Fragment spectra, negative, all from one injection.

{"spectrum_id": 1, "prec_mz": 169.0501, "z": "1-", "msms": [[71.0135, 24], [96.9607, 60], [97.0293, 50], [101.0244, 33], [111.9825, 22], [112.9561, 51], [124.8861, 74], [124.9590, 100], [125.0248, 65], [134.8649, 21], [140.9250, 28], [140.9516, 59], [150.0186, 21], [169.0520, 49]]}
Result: No confident formula. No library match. The spectrum may be mixed. RT 60 s. CE 40.

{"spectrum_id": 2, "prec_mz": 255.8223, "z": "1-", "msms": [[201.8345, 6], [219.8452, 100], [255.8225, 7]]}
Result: Reads as inorganic or metal-containing ion. Estimated probability 0.80. RT 65 s. CE 40.

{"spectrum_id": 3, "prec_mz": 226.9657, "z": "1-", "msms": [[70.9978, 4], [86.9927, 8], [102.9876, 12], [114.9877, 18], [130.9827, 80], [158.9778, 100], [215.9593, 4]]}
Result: Reads as inorganic or metal-containing ion. A better scan would help confirm this. Estimated probability 0.78. RT 66 s. CE 40.

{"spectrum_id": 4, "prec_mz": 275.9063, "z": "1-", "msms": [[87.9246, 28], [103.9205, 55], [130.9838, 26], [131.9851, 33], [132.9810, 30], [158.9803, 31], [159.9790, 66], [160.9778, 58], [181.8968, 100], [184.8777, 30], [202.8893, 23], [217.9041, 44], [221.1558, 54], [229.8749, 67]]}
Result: Reads as inorganic or metal-containing ion. Estimated probability 0.80. RT 65 s. CE 40.

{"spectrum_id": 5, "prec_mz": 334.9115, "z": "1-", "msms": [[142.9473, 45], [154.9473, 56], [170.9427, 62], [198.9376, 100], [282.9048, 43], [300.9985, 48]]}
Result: Reads as inorganic or metal-containing ion. Estimated probability 0.80. RT 61 s. CE 40.

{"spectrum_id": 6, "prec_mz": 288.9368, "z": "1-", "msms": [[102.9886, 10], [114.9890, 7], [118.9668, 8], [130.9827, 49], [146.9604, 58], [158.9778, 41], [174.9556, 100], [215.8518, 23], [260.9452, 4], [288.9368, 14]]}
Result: Reads as inorganic or metal-containing ion. Estimated probability 0.80. RT 65 s. CE 40.

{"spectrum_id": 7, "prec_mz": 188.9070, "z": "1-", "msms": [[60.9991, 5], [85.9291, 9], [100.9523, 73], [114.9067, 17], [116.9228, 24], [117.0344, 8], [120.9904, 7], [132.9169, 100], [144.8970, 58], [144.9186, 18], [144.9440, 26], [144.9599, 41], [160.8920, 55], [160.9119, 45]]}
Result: Reads as inorganic or metal-containing ion. Estimated probability 0.80. The spectrum may be mixed. RT 62 s. CE 40.

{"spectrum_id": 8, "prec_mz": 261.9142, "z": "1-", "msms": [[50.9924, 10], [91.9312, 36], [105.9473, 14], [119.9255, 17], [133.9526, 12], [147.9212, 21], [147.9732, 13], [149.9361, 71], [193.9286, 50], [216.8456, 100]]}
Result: Reads as inorganic or metal-containing ion. Estimated probability 0.80. RT 67 s. CE 40.

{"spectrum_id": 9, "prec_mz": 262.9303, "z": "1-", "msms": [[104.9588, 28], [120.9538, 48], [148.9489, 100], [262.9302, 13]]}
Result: Reads as inorganic or metal-containing ion. Estimated probability 0.80. RT 67 s. CE 40.

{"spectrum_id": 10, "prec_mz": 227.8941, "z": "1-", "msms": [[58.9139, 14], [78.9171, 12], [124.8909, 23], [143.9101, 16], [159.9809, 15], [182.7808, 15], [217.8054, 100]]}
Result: Reads as inorganic or metal-containing ion. A better scan would help confirm this. Estimated probability 0.78. RT 61 s. CE 40.

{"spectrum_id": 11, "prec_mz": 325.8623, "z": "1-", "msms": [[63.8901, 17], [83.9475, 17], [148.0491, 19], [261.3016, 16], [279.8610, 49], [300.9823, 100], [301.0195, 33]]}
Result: Reads as inorganic or metal-containing ion. Estimated probability 0.65. RT 62 s. CE 40.

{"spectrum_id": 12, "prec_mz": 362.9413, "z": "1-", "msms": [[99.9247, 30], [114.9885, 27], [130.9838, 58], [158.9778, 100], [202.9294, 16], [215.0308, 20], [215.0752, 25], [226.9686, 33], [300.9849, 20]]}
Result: Reads as inorganic or metal-containing ion. Estimated probability 0.80. The spectrum may be mixed. RT 65 s. CE 40.

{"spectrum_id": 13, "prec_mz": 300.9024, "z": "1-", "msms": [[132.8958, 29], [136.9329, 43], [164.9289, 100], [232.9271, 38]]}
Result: Reads as inorganic or metal-containing ion. Estimated probability 0.80. RT 61 s. CE 40.

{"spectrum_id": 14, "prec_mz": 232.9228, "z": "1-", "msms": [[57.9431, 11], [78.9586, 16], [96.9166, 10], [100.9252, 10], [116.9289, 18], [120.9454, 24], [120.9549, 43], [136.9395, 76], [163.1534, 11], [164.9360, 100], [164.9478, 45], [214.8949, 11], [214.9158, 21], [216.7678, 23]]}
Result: Reads as inorganic or metal-containing ion. Estimated probability 0.80. The spectrum may be mixed. RT 66 s. CE 40.

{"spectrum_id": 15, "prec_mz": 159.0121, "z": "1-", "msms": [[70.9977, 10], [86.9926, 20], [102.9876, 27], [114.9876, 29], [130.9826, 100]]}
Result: Probably not a sample metabolite as such: magnesium adduct ion, MgC2H8O5Na-. Estimated probability 0.57. The spectrum may be mixed. RT 66 s. CE 40.

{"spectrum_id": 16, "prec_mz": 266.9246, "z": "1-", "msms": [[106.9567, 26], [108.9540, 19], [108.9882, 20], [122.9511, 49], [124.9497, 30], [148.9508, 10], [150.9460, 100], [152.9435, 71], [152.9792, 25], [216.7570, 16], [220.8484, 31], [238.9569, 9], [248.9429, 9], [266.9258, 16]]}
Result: Reads as inorganic or metal-containing ion. Estimated probability 0.80. The spectrum may be mixed. RT 66 s. CE 40.

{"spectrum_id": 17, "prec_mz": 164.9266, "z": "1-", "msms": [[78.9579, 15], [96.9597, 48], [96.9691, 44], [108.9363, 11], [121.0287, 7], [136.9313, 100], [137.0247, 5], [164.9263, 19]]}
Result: Reads as inorganic or metal-containing ion. Estimated probability 0.80. The spectrum may be mixed. RT 61 s. CE 40.

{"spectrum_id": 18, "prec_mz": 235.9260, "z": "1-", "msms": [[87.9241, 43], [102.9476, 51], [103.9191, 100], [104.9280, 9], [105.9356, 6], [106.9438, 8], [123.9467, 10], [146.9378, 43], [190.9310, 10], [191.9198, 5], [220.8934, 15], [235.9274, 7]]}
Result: Reads as inorganic or metal-containing ion. Estimated probability 0.80. RT 64 s. CE 40.

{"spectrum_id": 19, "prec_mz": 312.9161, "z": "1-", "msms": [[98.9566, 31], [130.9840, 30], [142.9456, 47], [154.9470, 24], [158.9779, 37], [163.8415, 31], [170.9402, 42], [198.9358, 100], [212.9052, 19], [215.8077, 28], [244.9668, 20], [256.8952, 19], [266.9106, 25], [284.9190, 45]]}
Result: Reads as inorganic or metal-containing ion. Estimated probability 0.80. RT 66 s. CE 40.

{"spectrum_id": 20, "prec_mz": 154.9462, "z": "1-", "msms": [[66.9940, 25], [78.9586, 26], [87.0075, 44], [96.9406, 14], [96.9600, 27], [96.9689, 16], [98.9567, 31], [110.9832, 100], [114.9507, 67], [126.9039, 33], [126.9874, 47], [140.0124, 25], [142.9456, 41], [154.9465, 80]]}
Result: No confident formula. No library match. The spectrum may be mixed. RT 65 s. CE 40.

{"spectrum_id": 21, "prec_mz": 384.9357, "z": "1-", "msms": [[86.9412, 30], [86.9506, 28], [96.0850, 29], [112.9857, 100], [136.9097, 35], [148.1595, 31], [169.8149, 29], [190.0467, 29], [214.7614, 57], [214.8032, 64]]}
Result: Reads as inorganic or metal-containing ion. Estimated probability 0.65. RT 59 s. CE 40.

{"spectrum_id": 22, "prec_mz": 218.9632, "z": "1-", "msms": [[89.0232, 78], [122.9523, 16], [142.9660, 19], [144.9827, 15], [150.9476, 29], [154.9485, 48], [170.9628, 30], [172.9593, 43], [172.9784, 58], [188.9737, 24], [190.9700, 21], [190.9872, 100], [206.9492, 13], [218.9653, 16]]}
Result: Reads as inorganic or metal-containing ion. Estimated probability 0.80. The spectrum may be mixed. RT 64 s. CE 40.

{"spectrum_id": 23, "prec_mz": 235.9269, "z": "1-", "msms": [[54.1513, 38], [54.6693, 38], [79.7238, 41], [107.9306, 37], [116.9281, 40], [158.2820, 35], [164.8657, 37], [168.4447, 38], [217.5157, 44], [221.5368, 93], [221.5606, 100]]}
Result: Reads as inorganic or metal-containing ion. A better scan would help confirm this. Estimated probability 0.78. RT 64 s. CE 40.

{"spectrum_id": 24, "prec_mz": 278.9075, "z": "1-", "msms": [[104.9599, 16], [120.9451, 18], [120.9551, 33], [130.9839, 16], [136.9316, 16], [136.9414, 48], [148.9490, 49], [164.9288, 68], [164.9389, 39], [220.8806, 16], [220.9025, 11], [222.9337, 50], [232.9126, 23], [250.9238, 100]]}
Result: Reads as inorganic or metal-containing ion. Estimated probability 0.80. The spectrum may be mixed. RT 66 s. CE 40.

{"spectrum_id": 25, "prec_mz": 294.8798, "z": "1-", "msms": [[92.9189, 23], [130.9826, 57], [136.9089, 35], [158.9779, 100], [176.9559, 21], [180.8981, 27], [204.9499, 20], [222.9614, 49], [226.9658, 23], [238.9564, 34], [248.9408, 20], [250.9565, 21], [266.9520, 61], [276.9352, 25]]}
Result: Reads as inorganic or metal-containing ion. Estimated probability 0.80. The spectrum may be mixed. RT 67 s. CE 40.

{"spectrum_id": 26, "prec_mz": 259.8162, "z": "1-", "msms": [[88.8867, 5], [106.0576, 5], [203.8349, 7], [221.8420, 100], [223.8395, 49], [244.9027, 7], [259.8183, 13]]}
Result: Reads as inorganic or metal-containing ion. Estimated probability 0.80. RT 66 s. CE 40.

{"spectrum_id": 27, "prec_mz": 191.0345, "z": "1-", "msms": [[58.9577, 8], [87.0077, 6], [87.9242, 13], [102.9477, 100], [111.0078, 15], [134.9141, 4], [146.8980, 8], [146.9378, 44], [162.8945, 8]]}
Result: Reads as inorganic or metal-containing ion. Estimated probability 0.80. The spectrum may be mixed. RT 63 s. CE 40.

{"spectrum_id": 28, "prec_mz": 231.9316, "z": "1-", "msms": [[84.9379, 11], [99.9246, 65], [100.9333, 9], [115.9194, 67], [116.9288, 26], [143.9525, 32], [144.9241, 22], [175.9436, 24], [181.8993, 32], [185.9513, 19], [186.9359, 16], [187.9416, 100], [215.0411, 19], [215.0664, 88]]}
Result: Reads as inorganic or metal-containing ion. Estimated probability 0.80. RT 65 s. CE 40.

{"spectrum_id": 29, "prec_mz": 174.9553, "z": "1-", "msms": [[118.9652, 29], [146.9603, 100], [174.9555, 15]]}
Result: Probably not a sample metabolite as such: calcium adduct ion, CaC3H3O6-. Estimated probability 0.89. RT 66 s. CE 40.

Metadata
Source: Triticum aestivum
Instrument: Thermo Q Exactive HF-X Orbitrap
Preparation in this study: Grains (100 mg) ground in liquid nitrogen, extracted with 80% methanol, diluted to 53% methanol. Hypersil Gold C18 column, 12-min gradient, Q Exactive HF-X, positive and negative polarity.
Material: grain
Extract: 80% methanol
Strain: Zhoumai 22
Method: negative polarity, C18
Sample: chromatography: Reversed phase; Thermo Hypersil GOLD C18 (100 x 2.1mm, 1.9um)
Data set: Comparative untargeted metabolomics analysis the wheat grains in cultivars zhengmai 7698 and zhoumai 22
